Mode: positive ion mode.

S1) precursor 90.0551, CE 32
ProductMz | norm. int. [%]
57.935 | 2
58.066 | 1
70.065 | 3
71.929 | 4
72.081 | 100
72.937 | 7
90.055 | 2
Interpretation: Tentative composition C3H8NO2+. Much of the strong signal is not assigned to this ion. The spectrum may be mixed. RT = 6.0 min

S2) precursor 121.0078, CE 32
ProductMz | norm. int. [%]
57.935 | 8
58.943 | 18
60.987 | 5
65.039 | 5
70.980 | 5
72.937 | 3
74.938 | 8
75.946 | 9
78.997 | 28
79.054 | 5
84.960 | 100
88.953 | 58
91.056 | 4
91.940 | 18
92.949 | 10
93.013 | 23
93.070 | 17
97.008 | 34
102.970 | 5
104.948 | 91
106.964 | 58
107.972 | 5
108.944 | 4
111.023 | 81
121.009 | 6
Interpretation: Likely inorganic or metal-containing ion. Estimated probability 0.80. The spectrum may be mixed. RT = 6.0 min

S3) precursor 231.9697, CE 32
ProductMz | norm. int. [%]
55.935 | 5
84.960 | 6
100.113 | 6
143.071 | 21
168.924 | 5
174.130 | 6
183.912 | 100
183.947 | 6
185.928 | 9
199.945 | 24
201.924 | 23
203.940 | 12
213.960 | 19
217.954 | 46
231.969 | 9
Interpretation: Likely inorganic or metal-containing ion. Estimated probability 0.80. RT = 6.0 min

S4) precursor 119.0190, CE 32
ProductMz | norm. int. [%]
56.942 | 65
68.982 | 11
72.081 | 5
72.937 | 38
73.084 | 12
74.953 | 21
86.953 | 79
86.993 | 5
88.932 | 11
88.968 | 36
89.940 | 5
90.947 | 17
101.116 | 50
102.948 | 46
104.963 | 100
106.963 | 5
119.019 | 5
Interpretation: Likely inorganic or metal-containing ion. Estimated probability 0.80. The spectrum may be mixed. RT = 6.0 min

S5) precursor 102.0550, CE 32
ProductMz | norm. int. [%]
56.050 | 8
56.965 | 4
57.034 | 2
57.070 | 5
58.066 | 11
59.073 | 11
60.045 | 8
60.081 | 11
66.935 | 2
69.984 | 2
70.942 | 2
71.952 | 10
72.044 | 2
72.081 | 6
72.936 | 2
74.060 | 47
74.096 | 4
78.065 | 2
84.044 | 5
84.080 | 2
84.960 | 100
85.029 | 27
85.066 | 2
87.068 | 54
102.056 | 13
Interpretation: Likely formula C4H7NO2 ([M+H]+, ion C4H8NO2+). The spectrum may be mixed. RT = 6.0 min

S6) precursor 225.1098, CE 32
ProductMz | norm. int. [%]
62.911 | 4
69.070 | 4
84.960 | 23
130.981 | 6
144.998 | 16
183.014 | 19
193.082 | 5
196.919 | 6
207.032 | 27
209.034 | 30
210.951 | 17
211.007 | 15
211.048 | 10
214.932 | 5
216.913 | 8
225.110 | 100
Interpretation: Tentative composition C10H18NaO4+. This spectrum alone may not be enough to confirm it. The spectrum may be mixed. RT = 6.0 min

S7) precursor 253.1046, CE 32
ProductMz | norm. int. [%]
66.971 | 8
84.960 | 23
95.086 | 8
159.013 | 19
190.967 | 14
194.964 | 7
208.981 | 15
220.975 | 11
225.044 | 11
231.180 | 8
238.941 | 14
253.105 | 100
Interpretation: Likely inorganic or metal-containing ion. A better scan would help confirm this. Estimated probability 0.78. RT = 6.1 min

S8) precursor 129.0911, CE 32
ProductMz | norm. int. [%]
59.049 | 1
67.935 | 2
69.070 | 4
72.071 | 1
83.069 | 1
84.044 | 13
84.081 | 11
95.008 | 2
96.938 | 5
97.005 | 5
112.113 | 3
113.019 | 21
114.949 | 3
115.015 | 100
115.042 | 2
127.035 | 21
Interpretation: Low-mass fragments fit 84.081 C5H10N+, 84.044 C4H6NO+. The spectrum may be mixed. RT = 6.0 min

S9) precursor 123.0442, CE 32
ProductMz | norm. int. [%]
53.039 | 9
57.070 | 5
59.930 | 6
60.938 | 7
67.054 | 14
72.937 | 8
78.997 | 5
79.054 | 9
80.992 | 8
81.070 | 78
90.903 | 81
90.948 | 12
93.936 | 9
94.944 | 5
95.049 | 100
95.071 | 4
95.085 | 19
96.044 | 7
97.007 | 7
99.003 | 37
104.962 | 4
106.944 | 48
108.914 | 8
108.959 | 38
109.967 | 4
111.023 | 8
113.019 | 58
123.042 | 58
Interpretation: Ion formula C7H7O2+; adduct and structure open. A better scan would help confirm this. The spectrum may be mixed. RT = 6.0 min

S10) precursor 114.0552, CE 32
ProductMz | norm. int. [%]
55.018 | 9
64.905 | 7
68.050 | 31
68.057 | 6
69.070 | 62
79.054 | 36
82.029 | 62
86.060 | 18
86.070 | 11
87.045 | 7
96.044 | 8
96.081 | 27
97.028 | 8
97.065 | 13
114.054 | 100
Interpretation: Likely formula C5H7NO2 ([M+H]+, ion C5H8NO2+). The spectrum may be mixed. RT = 6.0 min

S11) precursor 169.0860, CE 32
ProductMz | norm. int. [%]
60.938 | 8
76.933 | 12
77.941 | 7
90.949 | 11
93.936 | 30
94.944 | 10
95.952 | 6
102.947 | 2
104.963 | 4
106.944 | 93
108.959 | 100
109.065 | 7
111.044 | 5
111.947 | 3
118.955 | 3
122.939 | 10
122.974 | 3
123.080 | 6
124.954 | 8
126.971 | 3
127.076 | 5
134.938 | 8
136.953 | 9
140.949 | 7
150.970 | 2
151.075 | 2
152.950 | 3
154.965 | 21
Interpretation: Tentative composition C9H13O3+. A better scan would help confirm this. Much of the strong signal is not assigned to this ion. The spectrum may be mixed. RT = 6.0 min

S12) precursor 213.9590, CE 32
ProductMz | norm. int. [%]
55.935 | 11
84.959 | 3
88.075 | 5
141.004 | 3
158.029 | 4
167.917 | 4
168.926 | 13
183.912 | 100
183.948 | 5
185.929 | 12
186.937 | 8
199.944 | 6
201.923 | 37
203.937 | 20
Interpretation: Likely inorganic or metal-containing ion. Estimated probability 0.80. RT = 6.0 min

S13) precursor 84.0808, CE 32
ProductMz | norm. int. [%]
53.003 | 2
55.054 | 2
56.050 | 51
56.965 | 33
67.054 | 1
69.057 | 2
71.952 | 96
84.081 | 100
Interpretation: Ion formula C5H10N+; adduct and structure open. The spectrum may be mixed. RT = 6.1 min

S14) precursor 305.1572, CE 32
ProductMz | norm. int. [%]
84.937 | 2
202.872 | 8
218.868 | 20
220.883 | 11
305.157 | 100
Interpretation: Ion formula C12H26NaO7+; adduct and structure open. This ion alone may not settle the call. RT = 6.0 min

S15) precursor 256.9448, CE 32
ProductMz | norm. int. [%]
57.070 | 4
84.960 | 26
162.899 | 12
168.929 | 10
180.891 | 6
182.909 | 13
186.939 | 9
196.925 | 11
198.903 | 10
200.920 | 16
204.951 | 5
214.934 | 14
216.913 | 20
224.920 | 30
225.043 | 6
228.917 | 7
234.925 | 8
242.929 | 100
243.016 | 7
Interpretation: Likely inorganic or metal-containing ion. Estimated probability 0.80. RT = 6.0 min

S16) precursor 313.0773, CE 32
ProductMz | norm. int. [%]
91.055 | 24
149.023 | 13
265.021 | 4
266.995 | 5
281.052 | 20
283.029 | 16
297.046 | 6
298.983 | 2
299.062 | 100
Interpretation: Precursor loses CH4O to 281.052. Low-mass fragments fit 91.055 C7H7+. RT = 6.0 min

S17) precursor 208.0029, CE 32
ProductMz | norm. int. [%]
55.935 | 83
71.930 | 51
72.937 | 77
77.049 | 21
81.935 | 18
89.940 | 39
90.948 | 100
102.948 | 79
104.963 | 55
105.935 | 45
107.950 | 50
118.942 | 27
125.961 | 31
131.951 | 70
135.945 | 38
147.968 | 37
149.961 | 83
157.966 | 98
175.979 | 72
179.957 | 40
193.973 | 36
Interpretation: Likely inorganic or metal-containing ion. Estimated probability 0.80. RT = 6.0 min

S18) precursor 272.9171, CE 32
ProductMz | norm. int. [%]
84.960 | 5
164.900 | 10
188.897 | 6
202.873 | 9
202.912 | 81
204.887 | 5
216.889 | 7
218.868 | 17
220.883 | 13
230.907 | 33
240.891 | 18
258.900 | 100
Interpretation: Likely inorganic or metal-containing ion. Estimated probability 0.80. The spectrum may be mixed. RT = 6.0 min

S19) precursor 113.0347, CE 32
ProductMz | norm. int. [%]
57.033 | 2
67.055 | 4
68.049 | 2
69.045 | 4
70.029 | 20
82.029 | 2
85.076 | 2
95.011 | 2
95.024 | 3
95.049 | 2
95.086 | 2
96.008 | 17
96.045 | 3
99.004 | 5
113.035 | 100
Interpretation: Likely Uracil, O=c1cc[nH]c(=O)[nH]1 or a close isomer (C4H4N2O2, [M+H]+). Estimated probability 0.78. The spectrum may be mixed. RT = 6.0 min.
Peak formulas, by exact mass: 57.033 C3H5O+ loss of CN2O; 69.045 C3H5N2+ loss of CO2; 70.029 C3H4NO+ loss of HNCO; 95.024 C4H3N2O+ loss of H2O; 96.008 C4H2NO2+ loss of NH3; 113.035 C4H5N2O2+ (precursor)
Structure candidates for C4H4N2O2 [M+H]+, most likely first: 0.39 Uracil, O=c1cc[nH]c(=O)[nH]1; 0.61 other

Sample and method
Source: Homo sapiens
Mass spectrometer: Thermo Q Exactive HF-X Orbitrap
Preparation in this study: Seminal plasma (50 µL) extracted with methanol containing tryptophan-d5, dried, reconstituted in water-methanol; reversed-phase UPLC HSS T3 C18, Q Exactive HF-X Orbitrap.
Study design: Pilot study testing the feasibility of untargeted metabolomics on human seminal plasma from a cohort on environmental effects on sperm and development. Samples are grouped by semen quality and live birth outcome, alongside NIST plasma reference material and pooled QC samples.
Run type: standard
Material: NIST SRM 1950 blood plasma
This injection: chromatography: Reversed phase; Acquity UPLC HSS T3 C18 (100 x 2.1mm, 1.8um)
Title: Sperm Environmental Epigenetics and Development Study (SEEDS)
